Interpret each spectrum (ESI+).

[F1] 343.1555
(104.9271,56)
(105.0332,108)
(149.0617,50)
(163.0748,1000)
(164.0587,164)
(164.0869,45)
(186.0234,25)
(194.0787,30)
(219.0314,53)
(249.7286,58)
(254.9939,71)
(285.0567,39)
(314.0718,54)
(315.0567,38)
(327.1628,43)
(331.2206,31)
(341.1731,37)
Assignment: Likely Di(propylene glycol) dibenzoate, CC(COCC(C)OC(=O)c1ccccc1)OC(=O)c1ccccc1 (C20H22O5, [M+H]+). This scan alone may not settle the call. Eluted at 47 s.
Peaks: 105.0332: C7H5O+ benzoyl; 163.0748: C10H11O2+ (piece *CC(C)OC(=O)c1ccccc1)
Candidates for C20H22O5 [M+H]+, with the chance of each: 0.76 Di(propylene glycol) dibenzoate, CC(COCC(C)OC(=O)c1ccccc1)OC(=O)c1ccccc1; 0.07 2-(2-benzoyloxypropoxy)propyl benzoate, CC(COC(=O)c1ccccc1)OCC(C)OC(=O)c1ccccc1; 0.06 3-(3-benzoyloxypropoxy)propyl benzoate, O=C(OCCCOCCCOC(=O)c1ccccc1)c1ccccc1; 0.11 not listed

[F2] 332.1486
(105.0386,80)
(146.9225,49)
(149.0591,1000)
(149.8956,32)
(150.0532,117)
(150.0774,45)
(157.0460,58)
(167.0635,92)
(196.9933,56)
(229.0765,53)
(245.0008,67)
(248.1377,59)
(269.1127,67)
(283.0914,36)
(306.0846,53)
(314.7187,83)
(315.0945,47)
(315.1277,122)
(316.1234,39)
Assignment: Best ion formula, uncertain: C18H22NO5+. This scan alone may not settle the call. Eluted at 49 s.
Peaks: 149.0591: C9H9O2+; 150.0532: C8H8NO2+; 150.0774: C5H12NO4+
Candidates for C18H18O5 [M+NH4]+, with the chance of each: 0.27 Diethylene glycol dibenzoate, O=C(OCCOCCOC(=O)c1ccccc1)c1ccccc1; 0.73 not listed

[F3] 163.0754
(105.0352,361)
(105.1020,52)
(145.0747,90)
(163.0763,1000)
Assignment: Ion C10H11O2+, likely [M+H]+ of C10H10O2; structure open. This scan alone may not settle the call. Eluted at 53 s.
Peaks: 105.0352: C7H5O+ (C3H6O lost); 163.0763: C10H11O2+ (precursor)
Candidates for C10H10O2 [M+H]+, with the chance of each: 0.28 Benzoylacetone, CC(=O)CC(=O)c1ccccc1; 0.09 Allyl benzoate, C=CCOC(=O)c1ccccc1; 0.05 1-(7-methoxycyclohepta-1,3,4,6-tetraen-1-yl)ethanone, COC1=CC=C=CC=C1C(C)=O; 0.58 not listed

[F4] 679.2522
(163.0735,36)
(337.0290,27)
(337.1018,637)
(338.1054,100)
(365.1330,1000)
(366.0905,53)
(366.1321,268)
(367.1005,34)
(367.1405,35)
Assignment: Ranked ion formulas (unconfirmed): C28H43N2O17+ (score 0.08, explains 93%). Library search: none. Eluted at 56 s.

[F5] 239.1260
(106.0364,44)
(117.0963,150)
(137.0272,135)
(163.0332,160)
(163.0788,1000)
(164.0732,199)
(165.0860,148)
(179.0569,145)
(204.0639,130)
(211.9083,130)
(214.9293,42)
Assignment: Composition C13H19O4+; not identified further. This scan alone may not settle the call. Much of the strong signal is not assigned to this ion. Eluted at 57 s.

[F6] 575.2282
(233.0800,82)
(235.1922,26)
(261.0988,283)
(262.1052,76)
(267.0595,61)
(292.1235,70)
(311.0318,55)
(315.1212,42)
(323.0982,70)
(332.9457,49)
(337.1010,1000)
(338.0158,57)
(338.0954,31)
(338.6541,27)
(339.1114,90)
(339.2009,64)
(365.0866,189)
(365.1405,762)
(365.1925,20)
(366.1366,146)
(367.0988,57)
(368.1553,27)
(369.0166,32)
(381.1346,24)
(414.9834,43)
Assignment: Ion C31H36NaO9+, likely [M+Na]+ of C31H36O9; structure open. This scan alone may not settle the call. Eluted at 60 s.
Peaks: 261.0988: C11H17O7+; 267.0595: C14H12NaO4+; 337.1010: C18H18NaO5+; 339.1114: C16H19O8+; 365.1405: C22H21O5+

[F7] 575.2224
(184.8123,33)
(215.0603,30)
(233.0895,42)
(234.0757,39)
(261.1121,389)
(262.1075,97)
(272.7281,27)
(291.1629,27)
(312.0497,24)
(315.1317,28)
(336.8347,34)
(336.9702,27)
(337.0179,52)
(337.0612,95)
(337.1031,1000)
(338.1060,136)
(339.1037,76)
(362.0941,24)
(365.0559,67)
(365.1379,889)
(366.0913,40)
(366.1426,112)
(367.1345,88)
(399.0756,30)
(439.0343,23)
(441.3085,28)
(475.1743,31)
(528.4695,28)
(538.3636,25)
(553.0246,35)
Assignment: Ion C31H36NaO9+, likely [M+Na]+ of C31H36O9; structure open. Eluted at 61 s.

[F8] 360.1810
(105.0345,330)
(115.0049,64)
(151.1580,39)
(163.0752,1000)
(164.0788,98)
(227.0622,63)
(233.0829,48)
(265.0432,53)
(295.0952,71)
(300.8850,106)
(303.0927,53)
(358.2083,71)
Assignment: [M+NH4]+ of C20H22O5; a weak lead is Di(propylene glycol) dibenzoate, CC(COCC(C)OC(=O)c1ccccc1)OC(=O)c1ccccc1 or something close to it. This scan alone may not settle the call. Eluted at 61 s.
Peaks: 105.0345: C7H5O+; 163.0752: C10H11O2+; 233.0829: C13H13O4+
Candidates for C20H22O5 [M+NH4]+, with the chance of each: 0.26 Di(propylene glycol) dibenzoate, CC(COCC(C)OC(=O)c1ccccc1)OC(=O)c1ccccc1; 0.09 2-(2-benzoyloxypropoxy)propyl benzoate, CC(COC(=O)c1ccccc1)OCC(C)OC(=O)c1ccccc1; 0.08 2-(1-benzoyloxypropan-2-yloxy)propyl benzoate, CC(COC(=O)c1ccccc1)OC(C)COC(=O)c1ccccc1; 0.06 3-(3-benzoyloxypropoxy)propyl benzoate, O=C(OCCCOCCCOC(=O)c1ccccc1)c1ccccc1; 0.51 not listed

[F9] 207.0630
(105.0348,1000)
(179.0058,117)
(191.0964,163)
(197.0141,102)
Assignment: Ion C11H11O4+, likely [M+H]+ of C11H10O4; structure open. This scan alone may not settle the call. Eluted at 67 s.
Peaks: 105.0348: C7H5O+
Candidates for C11H10O4 [M+H]+, with the chance of each: 0.11 methyl 2,4-dioxo-4-phenylbutanoate, COC(=O)C(=O)CC(=O)c1ccccc1; 0.89 not listed

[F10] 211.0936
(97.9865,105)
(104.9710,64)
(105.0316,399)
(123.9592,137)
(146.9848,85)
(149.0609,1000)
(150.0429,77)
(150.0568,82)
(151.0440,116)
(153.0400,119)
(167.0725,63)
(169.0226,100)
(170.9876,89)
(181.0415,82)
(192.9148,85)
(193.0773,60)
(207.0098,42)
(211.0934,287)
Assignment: Likely 2-(2-Hydroxyethoxy)ethyl benzoate, O=C(OCCOCCO)c1ccccc1 (C11H14O4, [M+H]+). This scan alone may not settle the call. Eluted at 73 s.
Peaks: 105.0316: C7H5O+ benzoyl; 149.0609: C9H9O2+ (piece *CCOC(=O)c1ccccc1)
Candidates for C11H14O4 [M+H]+, with the chance of each: 0.77 2-(2-Hydroxyethoxy)ethyl benzoate, O=C(OCCOCCO)c1ccccc1; 0.23 not listed

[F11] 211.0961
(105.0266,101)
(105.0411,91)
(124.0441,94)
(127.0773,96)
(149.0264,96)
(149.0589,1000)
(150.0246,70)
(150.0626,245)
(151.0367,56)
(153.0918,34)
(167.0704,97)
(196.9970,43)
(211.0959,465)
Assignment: Likely 2-(2-Hydroxyethoxy)ethyl benzoate, O=C(OCCOCCO)c1ccccc1 (C11H14O4, [M+H]+). This scan alone may not settle the call. Eluted at 75 s.
Peaks: 149.0589: C9H9O2+ (piece *CCOC(=O)c1ccccc1); 167.0704: C9H11O3+ (C2H4O lost); 211.0959: C11H15O4+ (precursor)
Candidates for C11H14O4 [M+H]+, with the chance of each: 0.71 2-(2-Hydroxyethoxy)ethyl benzoate, O=C(OCCOCCO)c1ccccc1; 0.29 not listed

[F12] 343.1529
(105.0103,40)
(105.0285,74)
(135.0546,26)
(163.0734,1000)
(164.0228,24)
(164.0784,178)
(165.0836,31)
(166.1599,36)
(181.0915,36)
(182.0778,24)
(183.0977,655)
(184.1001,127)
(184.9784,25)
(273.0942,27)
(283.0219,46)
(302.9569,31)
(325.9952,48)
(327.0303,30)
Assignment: [M+H]+ of C20H22O5; best candidate, uncertain: Di(propylene glycol) dibenzoate, CC(COCC(C)OC(=O)c1ccccc1)OC(=O)c1ccccc1. Class: Benzene and substituted derivatives. This scan alone may not settle the call. Eluted at 83 s.
Peaks: 163.0734: C10H11O2+
Candidates for C20H22O5 [M+H]+, with the chance of each: 0.54 Di(propylene glycol) dibenzoate, CC(COCC(C)OC(=O)c1ccccc1)OC(=O)c1ccccc1; 0.18 2-(2-benzoyloxypropoxy)propyl benzoate, CC(COC(=O)c1ccccc1)OCC(C)OC(=O)c1ccccc1; 0.06 3-(3-benzoyloxypropoxy)propyl benzoate, O=C(OCCCOCCCOC(=O)c1ccccc1)c1ccccc1; 0.06 2-(1-benzoyloxypropan-2-yloxy)propyl benzoate, CC(COC(=O)c1ccccc1)OC(C)COC(=O)c1ccccc1; 0.16 not listed

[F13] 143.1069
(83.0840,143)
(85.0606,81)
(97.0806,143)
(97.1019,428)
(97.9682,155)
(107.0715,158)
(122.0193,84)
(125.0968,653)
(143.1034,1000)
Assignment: Losses from the precursor: H2O to 125.0968, CH2O2 to 97.1019. Ranked ion formulas (unconfirmed): C8H15O2+ (score 0.93, explains 51%). If right, neutral C8H14O2, [M+H]+. Assuming C8H15O2+: main product ions: 125.0968 C8H13O+, 97.1019 C7H13+, 83.0840 C6H11+. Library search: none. Eluted at 83 s.

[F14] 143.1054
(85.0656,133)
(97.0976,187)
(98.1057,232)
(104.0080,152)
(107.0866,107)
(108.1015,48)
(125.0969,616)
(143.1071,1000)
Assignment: Ion C8H15O2+, likely [M+H]+ of C8H14O2; structure open. This scan alone may not settle the call. Eluted at 84 s.
Peaks: 85.0656: C5H9O+ (C3H6O lost); 107.0866: C8H11+ (2 H2O lost); 125.0969: C8H13O+ (H2O lost); 143.1071: C8H15O2+ (precursor)
Candidates for C8H14O2 [M+H]+, with the chance of each: 0.09 gamma-Octanolactone, CCCCC1CCC(=O)O1; 0.04 3,6-Octanedione, CCC(=O)CCC(=O)CC; 0.03 6-methylheptane-2,5-dione, CC(=O)CCC(=O)C(C)C; 0.03 3-methylheptane-2,6-dione, CC(=O)CCC(C)C(C)=O; 0.03 2,5-Octanedione, CCCC(=O)CCC(C)=O; 0.78 not listed

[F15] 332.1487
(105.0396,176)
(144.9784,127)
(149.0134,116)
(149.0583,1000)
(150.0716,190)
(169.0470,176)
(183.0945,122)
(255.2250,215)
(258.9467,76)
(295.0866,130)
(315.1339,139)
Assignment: Composition C18H22NO5+; not identified further. This scan alone may not settle the call. Much of the strong signal is not assigned to this ion. Eluted at 86 s.

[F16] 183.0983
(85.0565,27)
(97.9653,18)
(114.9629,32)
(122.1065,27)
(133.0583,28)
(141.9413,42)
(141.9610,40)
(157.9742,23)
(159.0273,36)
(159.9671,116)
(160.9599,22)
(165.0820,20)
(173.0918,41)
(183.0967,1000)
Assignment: Likely inorganic or metal-containing ion. This scan alone may not settle the call. Eluted at 88 s.

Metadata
Source given for the study: environmental samples
Acquired on: maXis
This injection: material: soil swab near human cadaver; method: reverse phase C18, positive ESI, maXis II; setting: temperate forest facility; treatment: cadaver decomposition
Study: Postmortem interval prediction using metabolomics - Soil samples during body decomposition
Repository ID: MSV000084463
